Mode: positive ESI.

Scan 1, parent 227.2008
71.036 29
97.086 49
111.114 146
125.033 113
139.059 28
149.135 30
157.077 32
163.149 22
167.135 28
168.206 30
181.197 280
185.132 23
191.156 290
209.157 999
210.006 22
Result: Ion formula C14H27O2+; adduct and structure open. This scan alone may not settle the call. Much of the strong signal is not assigned to this ion. Observed at 703 s.

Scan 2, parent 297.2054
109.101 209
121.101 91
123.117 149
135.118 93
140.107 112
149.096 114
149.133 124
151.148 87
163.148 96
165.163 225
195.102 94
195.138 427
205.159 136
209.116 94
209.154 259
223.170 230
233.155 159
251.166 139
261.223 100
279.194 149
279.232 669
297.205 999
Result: Ion formula probably C17H29O4+. This spectrum alone may not be enough to confirm it. Confidence 0.60. Observed at 696 s.
Annotated peaks: 109.101 C8H13+; 121.101 C9H13+; 123.117 C9H15+; 135.118 C10H15+; 149.096 C10H13O+; 149.133 C11H17+; 151.148 C11H19+; 163.148 C12H19+; 165.163 C12H21+; 195.102 C11H15O3+; 195.138 C12H19O2+; 205.159 C14H21O+ (loss of C3H8O3); 209.116 C12H17O3+ (loss of C5H12O); 209.154 C13H21O2+ (loss of C4H8O2); 223.170 C14H23O2+ (loss of C3H6O2); 233.155 C15H21O2+ (loss of C2H8O2); 251.166 C15H23O3+ (loss of C2H6O); 279.194 C17H27O3+ (loss of H2O); 297.205 C17H29O4+ (precursor)

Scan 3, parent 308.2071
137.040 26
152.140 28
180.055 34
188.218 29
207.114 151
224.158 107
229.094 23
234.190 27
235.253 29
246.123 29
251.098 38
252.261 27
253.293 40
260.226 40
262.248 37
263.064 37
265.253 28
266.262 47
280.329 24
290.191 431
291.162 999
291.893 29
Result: Ion formula probably C14H30NO6+. This ion alone may not settle the call. Much of the strong signal is not assigned to this ion. Observed at 696 s.

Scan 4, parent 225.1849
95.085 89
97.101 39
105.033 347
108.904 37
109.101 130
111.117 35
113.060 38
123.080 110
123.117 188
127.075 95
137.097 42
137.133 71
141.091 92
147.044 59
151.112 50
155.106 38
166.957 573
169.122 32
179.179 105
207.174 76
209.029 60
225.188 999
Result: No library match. Formula: undetermined. Mass differences fit H2O to 207.174, CH2O2 to 179.179. By mass alone: 137.133 C10H17+, 137.097 C9H13O+, 127.075 C7H11O2+, 123.117 C9H15+, 111.117 C8H15+, 109.101 C8H13+, 97.101 C7H13+, 95.085 C7H11+. Observed at 710 s.

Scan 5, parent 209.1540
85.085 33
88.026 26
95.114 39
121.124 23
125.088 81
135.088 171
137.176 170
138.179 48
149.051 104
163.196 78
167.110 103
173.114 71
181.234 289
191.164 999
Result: Ion formula probably C13H21O2+. May be an in-source fragment. Much of the strong signal is not assigned to this ion. Observed at 708 s.

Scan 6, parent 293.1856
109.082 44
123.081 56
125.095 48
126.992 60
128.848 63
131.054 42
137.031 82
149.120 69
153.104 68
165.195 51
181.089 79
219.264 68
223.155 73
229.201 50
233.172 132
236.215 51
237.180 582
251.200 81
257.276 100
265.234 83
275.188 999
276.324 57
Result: Ion formula probably C16H25N2O3+. This scan alone may not settle the call. Much of the strong signal is not assigned to this ion. Observed at 707 s.

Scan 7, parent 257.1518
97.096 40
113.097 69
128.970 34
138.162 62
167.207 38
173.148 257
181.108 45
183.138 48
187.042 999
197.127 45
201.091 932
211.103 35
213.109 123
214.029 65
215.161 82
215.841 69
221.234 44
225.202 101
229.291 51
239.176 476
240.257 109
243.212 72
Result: Ion formula C15H22NaO2+; adduct and structure open. This ion alone may not settle the call. Much of the strong signal is not assigned to this ion. Observed at 709 s.

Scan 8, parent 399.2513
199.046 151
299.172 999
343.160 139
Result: Ion formula C18H40O7P+; adduct and structure open. This scan alone may not settle the call. Much of the strong signal is not assigned to this ion. Observed at 705 s.

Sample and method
Organism or sample type: Homo sapiens
Mass spectrometer: LTQ Orbitrap Velos
Study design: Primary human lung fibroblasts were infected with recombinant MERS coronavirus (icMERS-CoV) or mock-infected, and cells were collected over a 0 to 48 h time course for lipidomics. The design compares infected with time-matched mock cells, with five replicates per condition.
This injection: treatment: icMERS-CoV infection; method: lipidomics LC-MS/MS, positive mode, HSS T3, LTQ Orbitrap Velos; material: primary lung fibroblasts; time: 36 h
Title: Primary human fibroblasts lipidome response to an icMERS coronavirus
